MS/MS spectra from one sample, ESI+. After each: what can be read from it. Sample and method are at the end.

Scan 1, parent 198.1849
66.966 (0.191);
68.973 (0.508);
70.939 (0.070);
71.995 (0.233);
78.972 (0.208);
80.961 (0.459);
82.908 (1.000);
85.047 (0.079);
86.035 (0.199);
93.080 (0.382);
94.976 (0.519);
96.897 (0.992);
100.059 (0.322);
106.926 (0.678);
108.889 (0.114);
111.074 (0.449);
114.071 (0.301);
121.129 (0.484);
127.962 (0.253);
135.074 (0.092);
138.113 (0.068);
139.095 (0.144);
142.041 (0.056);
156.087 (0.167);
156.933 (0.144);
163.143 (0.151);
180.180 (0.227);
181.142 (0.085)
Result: Best ion formula, uncertain: C12H24NO+. Some main peaks are unassigned, so the spectrum may be mixed. RT 9.3 min. Collision energy 35.

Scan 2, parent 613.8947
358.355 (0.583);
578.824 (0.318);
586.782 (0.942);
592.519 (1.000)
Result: Likely inorganic or metal-containing ion. Estimated probability 0.65. The spectrum may be mixed. RT 9.6 min. Collision energy 35.

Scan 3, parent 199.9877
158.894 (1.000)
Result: Likely inorganic or metal-containing ion. A better scan would help confirm this. Estimated probability 0.78. RT 9.3 min. Collision energy 35.

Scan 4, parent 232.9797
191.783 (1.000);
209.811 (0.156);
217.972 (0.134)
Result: Likely inorganic or metal-containing ion. Estimated probability 0.80. RT 9.5 min. Collision energy 35.

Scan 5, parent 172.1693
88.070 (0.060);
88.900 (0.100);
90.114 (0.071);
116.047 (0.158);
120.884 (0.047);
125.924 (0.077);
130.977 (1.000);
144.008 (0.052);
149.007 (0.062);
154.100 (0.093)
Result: Best ion formula, uncertain: C10H22NO+. Some main peaks are unassigned, so the spectrum may be mixed. The spectrum may be mixed. RT 9.7 min. Collision energy 35.

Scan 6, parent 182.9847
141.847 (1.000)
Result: Likely inorganic or metal-containing ion. Estimated probability 0.65. The spectrum may be mixed. RT 9.7 min. Collision energy 35.

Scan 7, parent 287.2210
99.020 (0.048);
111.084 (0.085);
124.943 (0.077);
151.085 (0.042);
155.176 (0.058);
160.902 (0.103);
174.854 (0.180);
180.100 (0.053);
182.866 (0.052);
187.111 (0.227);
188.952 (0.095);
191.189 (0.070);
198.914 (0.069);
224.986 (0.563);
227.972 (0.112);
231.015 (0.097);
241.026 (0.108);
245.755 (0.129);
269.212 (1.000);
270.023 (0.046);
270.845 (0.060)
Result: Best ion formula, uncertain: C16H31O4+. Some main peaks are unassigned, so the spectrum may be mixed. RT 9.6 min. Collision energy 35.

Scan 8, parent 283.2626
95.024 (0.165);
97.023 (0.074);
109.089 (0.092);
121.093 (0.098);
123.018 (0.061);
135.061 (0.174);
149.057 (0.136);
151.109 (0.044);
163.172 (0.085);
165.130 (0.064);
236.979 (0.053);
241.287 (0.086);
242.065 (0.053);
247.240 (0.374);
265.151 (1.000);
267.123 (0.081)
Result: Composition C18H35O2+; not identified further. A better scan would help confirm this. Some main peaks are unassigned, so the spectrum may be mixed. RT 9.8 min. Collision energy 35.

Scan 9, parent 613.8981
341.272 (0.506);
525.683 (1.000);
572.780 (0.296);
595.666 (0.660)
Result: Likely inorganic or metal-containing ion. Estimated probability 0.65. The spectrum may be mixed. RT 9.6 min. Collision energy 35.

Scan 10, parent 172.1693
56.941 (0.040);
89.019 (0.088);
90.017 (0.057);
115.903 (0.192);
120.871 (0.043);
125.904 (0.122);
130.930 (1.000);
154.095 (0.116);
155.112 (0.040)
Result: Best ion formula, uncertain: C10H22NO+. Some main peaks are unassigned, so the spectrum may be mixed. RT 9.7 min. Collision energy 35.

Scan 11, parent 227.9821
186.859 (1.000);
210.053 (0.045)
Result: Likely inorganic or metal-containing ion. Estimated probability 0.65. RT 9.3 min. Collision energy 35.

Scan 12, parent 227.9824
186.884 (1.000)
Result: Likely inorganic or metal-containing ion. A better scan would help confirm this. Estimated probability 0.78. The spectrum may be mixed. RT 9.7 min. Collision energy 35.

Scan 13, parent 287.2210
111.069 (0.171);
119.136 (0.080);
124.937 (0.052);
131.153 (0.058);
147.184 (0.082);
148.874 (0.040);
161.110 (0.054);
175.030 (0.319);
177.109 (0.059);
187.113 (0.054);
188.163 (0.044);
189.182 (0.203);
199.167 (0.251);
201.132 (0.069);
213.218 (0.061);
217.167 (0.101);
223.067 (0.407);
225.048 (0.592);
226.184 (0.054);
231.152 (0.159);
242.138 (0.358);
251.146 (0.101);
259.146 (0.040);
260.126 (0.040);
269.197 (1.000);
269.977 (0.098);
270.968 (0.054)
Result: Best ion formula, uncertain: C16H31O4+. A better scan would help confirm this. Some main peaks are unassigned, so the spectrum may be mixed. RT 9.5 min. Collision energy 35.

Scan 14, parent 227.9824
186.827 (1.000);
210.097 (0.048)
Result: Likely inorganic or metal-containing ion. Estimated probability 0.80. RT 9.7 min. Collision energy 35.

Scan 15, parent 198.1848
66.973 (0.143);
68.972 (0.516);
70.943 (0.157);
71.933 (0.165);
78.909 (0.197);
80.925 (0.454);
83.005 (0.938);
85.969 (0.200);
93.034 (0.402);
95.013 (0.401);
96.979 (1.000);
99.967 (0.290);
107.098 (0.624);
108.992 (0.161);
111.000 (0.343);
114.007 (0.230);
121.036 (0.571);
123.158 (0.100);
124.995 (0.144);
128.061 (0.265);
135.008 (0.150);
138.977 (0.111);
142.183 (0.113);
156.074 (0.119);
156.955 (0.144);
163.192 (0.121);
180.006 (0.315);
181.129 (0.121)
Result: No confident formula. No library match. RT 9.7 min. Collision energy 35.

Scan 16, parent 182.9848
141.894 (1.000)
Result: Likely inorganic or metal-containing ion. A better scan would help confirm this. Estimated probability 0.78. The spectrum may be mixed. RT 9.8 min. Collision energy 35.

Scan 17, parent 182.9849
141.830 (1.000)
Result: Likely inorganic or metal-containing ion. Estimated probability 0.65. RT 9.3 min. Collision energy 35.

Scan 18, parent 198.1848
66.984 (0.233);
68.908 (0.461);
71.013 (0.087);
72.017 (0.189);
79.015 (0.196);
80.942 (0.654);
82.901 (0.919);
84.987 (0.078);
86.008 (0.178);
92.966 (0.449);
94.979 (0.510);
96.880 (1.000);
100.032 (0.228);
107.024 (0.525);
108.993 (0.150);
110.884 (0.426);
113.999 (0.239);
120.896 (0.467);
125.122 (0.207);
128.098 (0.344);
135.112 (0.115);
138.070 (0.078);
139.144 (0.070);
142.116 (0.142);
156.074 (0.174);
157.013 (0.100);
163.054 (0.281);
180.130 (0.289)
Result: Best ion formula, uncertain: C12H24NO+. A better scan would help confirm this. Some main peaks are unassigned, so the spectrum may be mixed. RT 9.3 min. Collision energy 35.

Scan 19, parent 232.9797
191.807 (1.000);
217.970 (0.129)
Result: Likely inorganic or metal-containing ion. Estimated probability 0.65. The spectrum may be mixed. RT 9.6 min. Collision energy 35.

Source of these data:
Instrument: LTQ-FT (Thermo Fisher Scientific)
Sample: blank or medium control
Project: LC-MS analysis of parsley
Accession: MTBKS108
